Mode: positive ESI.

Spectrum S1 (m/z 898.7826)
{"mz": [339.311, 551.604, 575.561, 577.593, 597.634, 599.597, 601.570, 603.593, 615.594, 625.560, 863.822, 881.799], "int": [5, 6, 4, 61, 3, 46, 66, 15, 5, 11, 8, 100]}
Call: Ion formula probably C57H104NO6+. A better scan would help confirm this. Some main peaks are unassigned, so the spectrum may be mixed. tR 1669 s.

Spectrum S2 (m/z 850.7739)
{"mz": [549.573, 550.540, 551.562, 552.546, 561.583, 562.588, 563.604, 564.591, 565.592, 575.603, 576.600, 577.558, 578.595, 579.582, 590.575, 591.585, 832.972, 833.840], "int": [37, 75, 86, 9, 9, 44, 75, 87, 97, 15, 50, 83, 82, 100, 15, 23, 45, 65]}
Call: Ion formula probably C53H102NO6+. What was isolated is the M+2 isotope of that ion. tR 1669 s.

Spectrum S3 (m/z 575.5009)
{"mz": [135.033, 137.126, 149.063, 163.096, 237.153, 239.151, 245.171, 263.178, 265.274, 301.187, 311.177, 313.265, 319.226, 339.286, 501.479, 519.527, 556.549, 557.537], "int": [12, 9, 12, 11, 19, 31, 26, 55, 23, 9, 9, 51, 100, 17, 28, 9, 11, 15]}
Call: Ion formula probably C37H67O4+. tR 1683 s.

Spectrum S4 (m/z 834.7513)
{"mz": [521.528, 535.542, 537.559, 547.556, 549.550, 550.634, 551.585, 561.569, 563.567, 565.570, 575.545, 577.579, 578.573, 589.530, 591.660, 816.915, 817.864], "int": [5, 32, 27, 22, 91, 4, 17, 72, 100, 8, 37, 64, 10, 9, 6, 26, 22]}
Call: Ion formula probably C52H100NO6+. tR 1671 s.

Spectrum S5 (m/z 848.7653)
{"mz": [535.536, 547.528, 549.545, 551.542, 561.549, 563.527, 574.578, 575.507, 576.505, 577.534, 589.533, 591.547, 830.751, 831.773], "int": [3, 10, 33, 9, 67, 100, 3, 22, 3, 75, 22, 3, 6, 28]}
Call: Ion formula probably C53H102NO6+. tR 1663 s.

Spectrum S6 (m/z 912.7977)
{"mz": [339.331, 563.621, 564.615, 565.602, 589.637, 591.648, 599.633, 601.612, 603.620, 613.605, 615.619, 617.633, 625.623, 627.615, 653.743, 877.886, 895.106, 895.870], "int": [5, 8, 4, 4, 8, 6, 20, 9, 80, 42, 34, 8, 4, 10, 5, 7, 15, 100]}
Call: Ion formula probably C58H106NO6+. A better scan would help confirm this. tR 1667 s.

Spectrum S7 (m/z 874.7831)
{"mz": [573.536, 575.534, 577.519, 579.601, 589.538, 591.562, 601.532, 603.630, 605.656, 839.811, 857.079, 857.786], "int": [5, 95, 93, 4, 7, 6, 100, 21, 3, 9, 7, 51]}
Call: Ion formula probably C55H104NO6+. tR 1690 s.

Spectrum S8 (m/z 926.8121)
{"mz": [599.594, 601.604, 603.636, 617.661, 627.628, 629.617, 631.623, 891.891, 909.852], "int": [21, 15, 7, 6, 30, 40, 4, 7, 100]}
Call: Ion formula probably C59H108NO6+. tR 1680 s.

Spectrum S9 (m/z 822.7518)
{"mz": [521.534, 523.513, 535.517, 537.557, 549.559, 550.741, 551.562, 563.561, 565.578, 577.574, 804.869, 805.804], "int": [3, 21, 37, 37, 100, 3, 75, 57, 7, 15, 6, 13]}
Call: Ion formula probably C51H100NO6+. A better scan would help confirm this. Estimated probability 0.73. tR 1671 s.
Peak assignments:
  549.559 C37H73O2+
  537.557 C36H73O2+

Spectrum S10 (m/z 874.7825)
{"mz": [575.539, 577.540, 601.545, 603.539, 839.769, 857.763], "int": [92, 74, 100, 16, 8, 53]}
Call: Ion formula probably C55H104NO6+. Estimated probability 0.82. tR 1680 s.
Peak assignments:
  575.539 C38H71O3+

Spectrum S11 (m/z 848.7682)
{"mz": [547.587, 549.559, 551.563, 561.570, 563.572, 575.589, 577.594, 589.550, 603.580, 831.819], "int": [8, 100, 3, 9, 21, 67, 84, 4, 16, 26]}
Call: Ion formula probably C53H102NO6+. A better scan would help confirm this. tR 1673 s.

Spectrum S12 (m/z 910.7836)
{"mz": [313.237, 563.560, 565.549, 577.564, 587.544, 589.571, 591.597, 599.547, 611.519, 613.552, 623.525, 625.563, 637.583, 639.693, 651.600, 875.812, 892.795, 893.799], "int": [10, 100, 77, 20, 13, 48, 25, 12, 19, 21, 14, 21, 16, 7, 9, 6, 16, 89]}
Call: Ion formula probably C58H104NO6+. tR 1667 s.

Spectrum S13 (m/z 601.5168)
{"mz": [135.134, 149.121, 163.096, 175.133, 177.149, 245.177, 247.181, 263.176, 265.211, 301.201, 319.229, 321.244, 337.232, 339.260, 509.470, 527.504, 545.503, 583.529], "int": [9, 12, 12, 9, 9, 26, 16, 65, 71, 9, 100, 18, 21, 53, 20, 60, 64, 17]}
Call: Ion formula probably C39H69O4+. tR 1678 s.

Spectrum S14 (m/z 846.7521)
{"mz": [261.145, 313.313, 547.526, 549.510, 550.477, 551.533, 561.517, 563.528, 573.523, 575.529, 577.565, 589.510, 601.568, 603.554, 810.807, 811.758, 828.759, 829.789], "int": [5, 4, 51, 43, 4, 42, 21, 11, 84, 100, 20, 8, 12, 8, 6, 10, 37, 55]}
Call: Ion formula probably C53H100NO6+. tR 1665 s.

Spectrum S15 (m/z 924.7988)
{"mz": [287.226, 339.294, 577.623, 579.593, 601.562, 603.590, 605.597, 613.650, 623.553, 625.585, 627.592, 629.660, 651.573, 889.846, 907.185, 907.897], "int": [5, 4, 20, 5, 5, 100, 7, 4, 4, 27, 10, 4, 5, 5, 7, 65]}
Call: Ion formula probably C59H106NO6+. tR 1673 s.

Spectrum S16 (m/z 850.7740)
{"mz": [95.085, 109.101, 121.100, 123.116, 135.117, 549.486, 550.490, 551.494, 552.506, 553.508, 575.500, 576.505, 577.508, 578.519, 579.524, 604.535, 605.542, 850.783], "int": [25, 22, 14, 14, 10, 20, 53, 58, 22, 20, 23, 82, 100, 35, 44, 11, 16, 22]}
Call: Composition C53H102NO6+; not identified further. What was isolated is the M+2 isotope of that ion. tR 1678 s.

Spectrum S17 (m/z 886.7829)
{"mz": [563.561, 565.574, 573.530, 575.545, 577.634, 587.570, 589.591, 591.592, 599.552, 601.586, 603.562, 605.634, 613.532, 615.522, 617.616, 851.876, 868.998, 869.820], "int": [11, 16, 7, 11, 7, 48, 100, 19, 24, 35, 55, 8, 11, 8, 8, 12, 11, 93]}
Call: C56H104NO6+; most likely C56H100O6 as [M+NH4]+. No structure assigned. tR 1673 s.

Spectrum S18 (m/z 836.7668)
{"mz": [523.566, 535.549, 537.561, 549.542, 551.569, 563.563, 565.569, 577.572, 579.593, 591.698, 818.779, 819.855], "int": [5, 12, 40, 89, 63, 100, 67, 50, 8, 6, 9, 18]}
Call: Composition C52H102NO6+; not identified further. A better scan would help confirm this. tR 1679 s.

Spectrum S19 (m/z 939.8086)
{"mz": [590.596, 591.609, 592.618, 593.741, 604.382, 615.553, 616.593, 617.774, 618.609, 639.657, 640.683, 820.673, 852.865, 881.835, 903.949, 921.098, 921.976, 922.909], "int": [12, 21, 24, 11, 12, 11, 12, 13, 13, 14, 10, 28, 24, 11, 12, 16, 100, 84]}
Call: Ion formula probably C59H107N2O6+. This ion alone may not settle the call. tR 1663 s.

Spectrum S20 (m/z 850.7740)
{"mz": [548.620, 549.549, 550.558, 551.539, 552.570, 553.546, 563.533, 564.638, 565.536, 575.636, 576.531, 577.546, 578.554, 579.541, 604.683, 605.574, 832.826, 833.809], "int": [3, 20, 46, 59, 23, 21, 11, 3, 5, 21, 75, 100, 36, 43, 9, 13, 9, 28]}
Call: Composition C53H102NO6+; not identified further. What was isolated is the M+2 isotope of that ion. tR 1678 s.

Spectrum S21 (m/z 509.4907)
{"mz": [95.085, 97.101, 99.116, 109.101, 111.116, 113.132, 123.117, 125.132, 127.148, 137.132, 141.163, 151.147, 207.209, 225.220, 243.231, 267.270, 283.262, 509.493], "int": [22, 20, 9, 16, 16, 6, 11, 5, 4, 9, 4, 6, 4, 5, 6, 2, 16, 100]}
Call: Ion formula probably C33H65O3+. Estimated probability 0.66. tR 1688 s.
Peak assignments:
  509.493 precursor
  283.262 C18H35O2+
  243.231 C15H31O2+
  225.220 C15H29O+
  207.209 C15H27+
  151.147 C11H19+
  141.163 C10H21+
  137.132 C10H17+
  127.148 C9H19+
  125.132 C9H17+
  123.117 C9H15+
  113.132 C8H17+
  111.116 C8H15+
  109.101 C8H13+
  99.116 C7H15+
  97.101 C7H13+
  95.085 C7H11+

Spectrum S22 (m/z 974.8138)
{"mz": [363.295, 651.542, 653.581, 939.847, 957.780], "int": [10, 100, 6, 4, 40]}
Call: Ion formula probably C63H108NO6+. A better scan would help confirm this. Estimated probability 0.75. tR 1673 s.
Peak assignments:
  651.542 C39H73NO6+•

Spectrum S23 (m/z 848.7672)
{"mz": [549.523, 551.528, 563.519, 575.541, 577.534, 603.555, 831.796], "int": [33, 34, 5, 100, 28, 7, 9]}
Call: Ion formula probably C53H102NO6+. A better scan would help confirm this. tR 1682 s.

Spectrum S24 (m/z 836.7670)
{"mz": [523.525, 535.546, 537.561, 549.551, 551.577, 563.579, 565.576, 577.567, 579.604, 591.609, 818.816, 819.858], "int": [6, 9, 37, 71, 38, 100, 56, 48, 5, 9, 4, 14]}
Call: Composition C52H102NO6+; not identified further. A better scan would help confirm this. tR 1688 s.

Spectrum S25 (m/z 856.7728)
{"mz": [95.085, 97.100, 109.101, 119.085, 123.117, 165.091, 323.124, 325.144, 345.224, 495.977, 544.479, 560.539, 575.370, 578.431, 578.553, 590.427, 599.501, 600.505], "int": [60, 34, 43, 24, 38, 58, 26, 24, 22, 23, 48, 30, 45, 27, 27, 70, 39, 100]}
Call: Ion formula probably C55H102NO5+. A better scan would help confirm this. tR 1667 s.

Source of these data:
Source given for the study: soil microbial community
MS platform: LTQ Orbitrap Velos Pro
Preparation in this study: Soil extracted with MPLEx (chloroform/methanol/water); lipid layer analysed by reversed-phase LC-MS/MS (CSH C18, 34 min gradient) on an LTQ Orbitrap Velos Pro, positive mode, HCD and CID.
Run details: material: arid grassland soil; time: 0 min after wet-up; method: LC-MS/MS positive mode, reversed-phase lipidomics; treatment: dry soil, no rewetting
Project: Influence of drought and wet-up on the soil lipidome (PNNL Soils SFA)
